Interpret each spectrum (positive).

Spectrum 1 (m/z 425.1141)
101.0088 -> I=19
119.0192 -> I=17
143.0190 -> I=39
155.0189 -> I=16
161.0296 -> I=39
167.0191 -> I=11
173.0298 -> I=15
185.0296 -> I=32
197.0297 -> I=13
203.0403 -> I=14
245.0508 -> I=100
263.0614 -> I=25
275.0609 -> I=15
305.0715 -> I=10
Precursor loses C6H10O5 to 263.0614, C6H12O6 to 245.0508, C12H20O10 to 101.0088. Candidate ion formulas, none certain: C20H22N2NaO5S+, score 0.11. Collision energy 27.5.

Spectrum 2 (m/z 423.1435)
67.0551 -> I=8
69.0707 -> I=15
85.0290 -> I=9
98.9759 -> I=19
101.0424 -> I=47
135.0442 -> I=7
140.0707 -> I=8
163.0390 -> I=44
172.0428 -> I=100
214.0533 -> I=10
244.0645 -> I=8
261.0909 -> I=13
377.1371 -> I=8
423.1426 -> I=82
Precursor loses C6H10O5 to 261.0909. C16H27N2O9S+; most likely C16H26N2O9S as [M+H]+. No structure assigned. Estimated probability 0.89. Collision energy 27.5.

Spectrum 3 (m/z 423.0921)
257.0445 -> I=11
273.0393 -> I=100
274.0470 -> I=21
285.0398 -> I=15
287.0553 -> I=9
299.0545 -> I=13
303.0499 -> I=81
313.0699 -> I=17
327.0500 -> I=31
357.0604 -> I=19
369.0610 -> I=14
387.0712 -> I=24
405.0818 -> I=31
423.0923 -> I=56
Precursor loses H2O to 405.0818, 2 H2O to 387.0712, 3 H2O to 369.0610. [M+H]+ of C19H18O11; best candidate, uncertain: Mangiferin, O=c1c2cc(O)c(O)cc2oc2cc(O)c(C3OC(CO)C(O)C(O)C3O)c(O)c12. Class: Benzopyrans. Estimated probability 0.54. Collision energy 27.5.
Possible structures for C19H18O11 [M+H]+ (probability): Mangiferin, O=c1c2cc(O)c(O)cc2oc2cc(O)c(C3OC(CO)C(O)C(O)C3O)c(O)c12: 54%; Isomangiferin, O=c1c2cc(O)c(O)cc2oc2c(C3OC(CO)C(O)C(O)C3O)c(O)cc(O)c12: 3%; none of these: 43%

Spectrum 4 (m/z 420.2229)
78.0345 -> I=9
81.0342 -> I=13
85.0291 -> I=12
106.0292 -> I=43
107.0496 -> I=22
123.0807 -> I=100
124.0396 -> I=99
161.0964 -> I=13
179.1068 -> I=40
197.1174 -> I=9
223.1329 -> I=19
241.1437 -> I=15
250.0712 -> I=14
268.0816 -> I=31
Best ion formula, uncertain: C19H34NO9+. Estimated probability 0.73. Collision energy 27.5.

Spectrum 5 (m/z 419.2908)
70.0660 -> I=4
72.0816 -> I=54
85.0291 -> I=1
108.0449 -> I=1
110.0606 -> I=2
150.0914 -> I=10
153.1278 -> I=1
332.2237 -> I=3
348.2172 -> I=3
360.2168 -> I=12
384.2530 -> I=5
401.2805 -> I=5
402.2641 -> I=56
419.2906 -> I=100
Precursor loses NH3 to 402.2641, C3H9N to 360.2168. C24H39N2O4+; most likely C24H38N2O4 as [M+H]+. No structure assigned. Estimated probability 0.86. Collision energy 27.5.

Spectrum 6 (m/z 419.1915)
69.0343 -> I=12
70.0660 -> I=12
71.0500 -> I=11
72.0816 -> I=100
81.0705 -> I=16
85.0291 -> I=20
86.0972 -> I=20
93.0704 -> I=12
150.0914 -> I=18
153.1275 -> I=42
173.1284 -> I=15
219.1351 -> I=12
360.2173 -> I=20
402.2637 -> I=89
Low-mass fragments fit 153.1275 C10H17O+, 150.0914 C9H12NO+, 81.0705 C6H9+. Collision energy 27.5.

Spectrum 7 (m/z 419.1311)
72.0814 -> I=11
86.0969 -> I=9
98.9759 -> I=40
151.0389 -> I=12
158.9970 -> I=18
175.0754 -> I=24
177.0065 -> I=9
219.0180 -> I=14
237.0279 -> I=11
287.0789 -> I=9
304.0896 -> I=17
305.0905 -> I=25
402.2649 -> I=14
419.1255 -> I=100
Low-mass fragments fit 151.0389 C8H7O3+, 86.0969 C5H12N+, 72.0814 C4H10N+. Collision energy 27.5.

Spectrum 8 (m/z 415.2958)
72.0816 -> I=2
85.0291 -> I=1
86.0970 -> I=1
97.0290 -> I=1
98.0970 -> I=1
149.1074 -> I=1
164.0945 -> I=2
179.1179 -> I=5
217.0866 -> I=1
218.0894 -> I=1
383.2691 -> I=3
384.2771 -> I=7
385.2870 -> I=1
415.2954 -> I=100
Precursor loses CH2O to 385.2870, CH4O to 383.2691. Low-mass fragments fit 149.1074 C9H13N2+, 97.0290 C5H5O2+, 86.0970 C5H12N+. Candidate ion formulas, none certain: C25H39N2O3+, score 0.66. Top candidate: [M+H]+ of C25H38N2O3. Collision energy 27.5.

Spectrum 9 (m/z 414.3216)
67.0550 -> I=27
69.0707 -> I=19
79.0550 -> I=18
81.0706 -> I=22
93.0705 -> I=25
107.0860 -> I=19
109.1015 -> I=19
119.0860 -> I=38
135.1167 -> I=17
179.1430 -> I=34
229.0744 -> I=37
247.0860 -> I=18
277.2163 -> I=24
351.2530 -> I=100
C23H44NO5+; most likely C23H40O5 as [M+NH4]+. No structure assigned. Estimated probability 0.81. Collision energy 27.5.

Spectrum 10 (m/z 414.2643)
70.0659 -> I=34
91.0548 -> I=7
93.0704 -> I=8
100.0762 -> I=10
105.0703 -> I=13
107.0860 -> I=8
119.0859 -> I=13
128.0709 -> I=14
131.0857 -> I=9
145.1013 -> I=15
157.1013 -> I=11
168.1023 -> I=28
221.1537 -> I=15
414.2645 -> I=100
C25H36NO4+; most likely C25H35NO4 as [M+H]+. No structure assigned. Estimated probability 0.75. Collision energy 27.5.

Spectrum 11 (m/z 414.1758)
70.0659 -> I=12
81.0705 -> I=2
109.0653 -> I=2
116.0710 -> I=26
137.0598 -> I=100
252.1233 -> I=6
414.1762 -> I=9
Best ion formula, uncertain: C19H28NO9+. Estimated probability 0.80. Collision energy 27.5.

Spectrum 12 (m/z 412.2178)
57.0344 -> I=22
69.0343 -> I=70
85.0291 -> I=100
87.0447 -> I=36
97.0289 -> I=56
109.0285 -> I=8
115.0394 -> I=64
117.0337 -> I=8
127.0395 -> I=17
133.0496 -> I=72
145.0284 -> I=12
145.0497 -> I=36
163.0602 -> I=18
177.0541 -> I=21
Tentatively CC(C)=CCCOC1OC(COC2OCC(O)(CO)C2O)C(O)C(O)C1O or a related isomer (C17H30O10, [M+NH4]+). Class: Fatty Acyls. Estimated probability 0.52. Collision energy 27.5.

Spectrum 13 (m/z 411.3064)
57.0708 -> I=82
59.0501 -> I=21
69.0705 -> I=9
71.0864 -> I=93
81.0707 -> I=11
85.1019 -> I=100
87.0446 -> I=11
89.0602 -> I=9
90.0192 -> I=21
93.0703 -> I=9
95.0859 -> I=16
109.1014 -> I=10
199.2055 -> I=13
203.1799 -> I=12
Low-mass fragments fit 109.1014 C8H13+, 95.0859 C7H11+, 87.0446 C4H7O2+. Collision energy 27.5.

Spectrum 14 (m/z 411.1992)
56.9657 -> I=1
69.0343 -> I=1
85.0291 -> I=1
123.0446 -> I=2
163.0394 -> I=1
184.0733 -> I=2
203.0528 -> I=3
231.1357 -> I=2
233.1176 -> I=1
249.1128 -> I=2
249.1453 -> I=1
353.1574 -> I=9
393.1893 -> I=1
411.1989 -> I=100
Precursor loses H2O to 393.1893, C6H12O6 to 231.1357. Best ion formula, uncertain: C19H32NaO8+. Estimated probability 0.83. Collision energy 27.5.

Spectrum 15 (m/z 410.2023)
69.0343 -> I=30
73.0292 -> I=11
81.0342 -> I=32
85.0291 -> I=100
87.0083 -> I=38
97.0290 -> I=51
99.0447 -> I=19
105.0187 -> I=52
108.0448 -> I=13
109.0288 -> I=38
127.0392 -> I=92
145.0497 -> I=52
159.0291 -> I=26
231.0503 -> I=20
C17H32NO10+; most likely C17H28O10 as [M+NH4]+. No structure assigned. Estimated probability 0.90. Collision energy 27.5.
Possible structures for C17H28O10 [M+NH4]+ (probability): CCCCCCCC(=O)OC1OC(COC(=O)CC(=O)O)C(O)C(O)C1O (in silico): 19%; none of these: 81%

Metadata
Species named by the depositors: Coffea arabica
Acquired on: Q Exactive
Title: Reference metabolome of Coffea arabica, several tissues, redundant spectra removed
